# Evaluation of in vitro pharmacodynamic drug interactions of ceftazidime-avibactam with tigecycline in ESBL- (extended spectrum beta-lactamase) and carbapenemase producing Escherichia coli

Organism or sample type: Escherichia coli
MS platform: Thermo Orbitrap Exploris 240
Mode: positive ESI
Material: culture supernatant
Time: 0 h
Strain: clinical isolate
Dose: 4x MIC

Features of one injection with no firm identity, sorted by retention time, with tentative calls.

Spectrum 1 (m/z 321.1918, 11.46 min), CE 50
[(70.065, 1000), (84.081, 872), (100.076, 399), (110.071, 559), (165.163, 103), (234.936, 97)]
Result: Tentative formulas, best first: C16H25N4O3+, score 0.81. The first would be C16H24N4O3 as [M+H]+. Under C16H25N4O3+: assigned ions: 165.163 C12H21+, 110.071 C5H8N3+, 100.076 C5H10NO+, 84.081 C5H10N+, 70.065 C4H8N+. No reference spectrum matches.

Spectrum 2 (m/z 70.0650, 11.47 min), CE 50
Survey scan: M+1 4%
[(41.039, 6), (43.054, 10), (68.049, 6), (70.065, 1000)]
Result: Composition C4H8N+; not identified further. Possibly formed in the source. Confidence 0.99.
Annotated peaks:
- 41.039: C3H5+ loss of CH3N
- 43.054: C3H7+ loss of HCN
- 70.065: C4H8N+ precursor

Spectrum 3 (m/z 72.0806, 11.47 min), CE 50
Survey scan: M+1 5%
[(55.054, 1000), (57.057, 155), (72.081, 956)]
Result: Composition C4H10N+; not identified further. Possibly formed in the source. Confidence 1.00.
Annotated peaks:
- 55.054: C4H7+ loss of NH3
- 72.081: C4H10N+ precursor

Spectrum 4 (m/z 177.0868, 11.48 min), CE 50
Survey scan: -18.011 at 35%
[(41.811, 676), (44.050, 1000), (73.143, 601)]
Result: Composition C6H13N2O4+; not identified further. This scan alone may not settle the call. Much of the strong signal is not assigned to this ion.

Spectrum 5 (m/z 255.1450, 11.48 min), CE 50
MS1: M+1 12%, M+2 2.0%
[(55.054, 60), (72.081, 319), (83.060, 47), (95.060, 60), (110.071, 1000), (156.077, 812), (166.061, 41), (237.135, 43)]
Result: Likely valylhistidine, CC(C)C(N)C(=O)NC(Cc1cnc[nH]1)C(=O)O or a close isomer (C11H18N4O3, [M+H]+). Confidence 0.73.
Candidates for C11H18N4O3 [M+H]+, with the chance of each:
- 0.73 valylhistidine, CC(C)C(N)C(=O)NC(Cc1cnc[nH]1)C(=O)O
- 0.27 none of these
Annotated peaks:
- 55.054: C4H7+
- 72.081: C4H10N+
- 83.060: C4H7N2+
- 95.060: C5H7N2+
- 110.071: C5H8N3+
- 156.077: C6H10N3O2+ loss of C5H9NO
- 166.061: C7H8N3O2+ loss of C4H11NO
- 237.135: C11H17N4O2+ loss of H2O

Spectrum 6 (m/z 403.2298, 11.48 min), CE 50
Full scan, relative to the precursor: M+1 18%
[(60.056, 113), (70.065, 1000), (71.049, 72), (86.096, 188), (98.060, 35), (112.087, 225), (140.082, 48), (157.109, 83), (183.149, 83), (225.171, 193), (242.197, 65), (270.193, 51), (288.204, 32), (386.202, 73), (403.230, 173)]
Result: [M+H]+ of C16H30N6O6; a weak lead is Arg-Ile-Asp, CCC(C)C(NC(=O)C(N)CCCN=C(N)N)C(=O)NC(CC(=O)O)C(=O)O or something close to it. Likely class: Polypeptides. Confidence 0.52.
Candidates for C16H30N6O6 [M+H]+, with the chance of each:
- 0.27 Arg-Ile-Asp, CCC(C)C(NC(=O)C(N)CCCN=C(N)N)C(=O)NC(CC(=O)O)C(=O)O
- 0.06 Arg-Leu-Asp, CC(C)CC(NC(=O)C(N)CCCN=C(N)N)C(=O)NC(CC(=O)O)C(=O)O
- 0.67 none of these
Annotated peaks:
- 70.065: C4H8N+
- 71.049: C4H7O+
- 86.096: C5H12N+
- 112.087: C5H10N3+
- 140.082: C6H10N3O+
- 157.109: C6H13N4O+
- 183.149: C10H19N2O+
- 225.171: C11H21N4O+
- 242.197: C11H24N5O+
- 270.193: C12H24N5O2+
- 386.202: C16H28N5O6+ loss of NH3
- 403.230: C16H31N6O6+ precursor

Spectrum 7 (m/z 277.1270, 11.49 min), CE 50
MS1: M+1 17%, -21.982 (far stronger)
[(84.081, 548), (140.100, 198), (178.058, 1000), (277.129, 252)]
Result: Likely formula C11H18N4O3 ([M+Na]+, ion C11H18N4NaO3+). Another ion of the same compound would help confirm this. Confidence 0.88.
Annotated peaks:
- 84.081: C5H10N+
- 178.058: C6H9N3NaO2+ loss of C5H9NO
- 277.129: C11H18N4NaO3+ precursor

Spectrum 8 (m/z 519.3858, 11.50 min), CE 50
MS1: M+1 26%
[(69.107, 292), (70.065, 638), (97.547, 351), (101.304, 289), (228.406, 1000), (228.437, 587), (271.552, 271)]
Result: Composition C24H51N6O6+; not identified further. This scan alone may not settle the call. Much of the strong signal is not assigned to this ion.

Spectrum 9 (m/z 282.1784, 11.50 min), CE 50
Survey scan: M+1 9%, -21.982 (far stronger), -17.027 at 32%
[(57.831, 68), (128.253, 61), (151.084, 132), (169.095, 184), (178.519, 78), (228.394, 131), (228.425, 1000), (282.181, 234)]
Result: Likely formula C12H25N3O3 ([M+Na]+, ion C12H25N3NaO3+). Much of the strong signal is not assigned to this ion.

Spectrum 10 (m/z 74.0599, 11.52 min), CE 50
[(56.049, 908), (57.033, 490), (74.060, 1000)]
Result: Likely formula C3H7NO ([M+H]+, ion C3H8NO+). Confidence 0.89.
Candidates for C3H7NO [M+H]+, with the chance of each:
- 0.39 Aminoacetone, CC(=O)CN
- 0.09 Propanamide, CCC(N)=O
- 0.03 2-aminoprop-2-en-1-ol, C=C(N)CO
- 0.49 none of these
Annotated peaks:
- 56.049: C3H6N+ loss of H2O
- 57.033: C3H5O+ loss of NH3
- 74.060: C3H8NO+ precursor

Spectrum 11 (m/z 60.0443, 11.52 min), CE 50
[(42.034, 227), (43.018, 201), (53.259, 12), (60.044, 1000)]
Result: Composition C2H6NO+; not identified further. Possibly formed in the source. Confidence 0.99.
Annotated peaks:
- 42.034: C2H4N+ loss of H2O
- 43.018: C2H3O+ loss of NH3
- 60.044: C2H6NO+ precursor

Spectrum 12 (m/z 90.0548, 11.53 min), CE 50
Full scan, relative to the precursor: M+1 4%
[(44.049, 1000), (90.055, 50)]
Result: Composition C3H8NO2+; not identified further. Possibly formed in the source. Confidence 1.00.
Annotated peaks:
- 44.049: C2H6N+ loss of CH2O2
- 90.055: C3H8NO2+ precursor

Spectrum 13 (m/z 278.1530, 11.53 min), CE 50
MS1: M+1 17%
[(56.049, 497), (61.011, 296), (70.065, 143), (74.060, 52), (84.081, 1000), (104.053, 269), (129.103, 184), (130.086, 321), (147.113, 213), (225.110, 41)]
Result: [M+H]+ of C11H23N3O3S; a weak lead is methionyllysine, CSCCC(N)C(=O)NC(CCCCN)C(=O)O or something close to it. Confidence 0.66.
Candidates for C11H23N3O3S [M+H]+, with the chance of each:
- 0.66 methionyllysine, CSCCC(N)C(=O)NC(CCCCN)C(=O)O
- 0.34 none of these
Annotated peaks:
- 56.049: C3H6N+
- 61.011: C2H5S+
- 70.065: C4H8N+
- 74.060: C3H8NO+
- 84.081: C5H10N+
- 104.053: C4H10NS+
- 129.103: C6H13N2O+
- 130.086: C6H12NO2+
- 147.113: C6H15N2O2+

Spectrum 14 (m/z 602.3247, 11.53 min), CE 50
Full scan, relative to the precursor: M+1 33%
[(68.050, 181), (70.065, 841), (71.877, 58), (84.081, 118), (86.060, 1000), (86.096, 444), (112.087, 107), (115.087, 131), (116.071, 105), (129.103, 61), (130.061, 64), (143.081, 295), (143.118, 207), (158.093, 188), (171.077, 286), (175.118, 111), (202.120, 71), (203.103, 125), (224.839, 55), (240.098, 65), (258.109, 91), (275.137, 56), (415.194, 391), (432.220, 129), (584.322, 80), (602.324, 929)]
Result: Likely formula C24H43N9O9 ([M+H]+, ion C24H44N9O9+). Confidence 0.85.
Annotated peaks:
- 68.050: C4H6N+
- 70.065: C4H8N+
- 84.081: C5H10N+
- 86.060: C4H8NO+
- 86.096: C5H12N+
- 112.087: C5H10N3+
- 115.087: C5H11N2O+
- 116.071: C5H10NO2+
- 129.103: C6H13N2O+
- 130.061: C4H8N3O2+
- 143.081: C6H11N2O2+
- 143.118: C7H15N2O+
- 158.093: C6H12N3O2+
- 171.077: C7H11N2O3+
- 175.118: C6H15N4O2+
- 240.098: C10H14N3O4+
- 275.137: C11H15N8O+
- 415.194: C16H27N6O7+
- 432.220: C16H30N7O7+
- 602.324: C24H44N9O9+ precursor

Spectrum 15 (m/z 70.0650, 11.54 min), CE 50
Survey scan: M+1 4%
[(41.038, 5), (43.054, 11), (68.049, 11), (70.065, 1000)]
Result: Composition C4H8N+; not identified further. Possibly formed in the source. Confidence 0.99.
Annotated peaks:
- 41.038: C3H5+ loss of CH3N
- 43.054: C3H7+ loss of HCN
- 70.065: C4H8N+ precursor

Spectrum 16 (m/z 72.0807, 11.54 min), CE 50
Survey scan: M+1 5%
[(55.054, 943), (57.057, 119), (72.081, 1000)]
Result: Composition C4H10N+; not identified further. Possibly formed in the source. Confidence 1.00.
Annotated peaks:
- 55.054: C4H7+ loss of NH3
- 72.081: C4H10N+ precursor
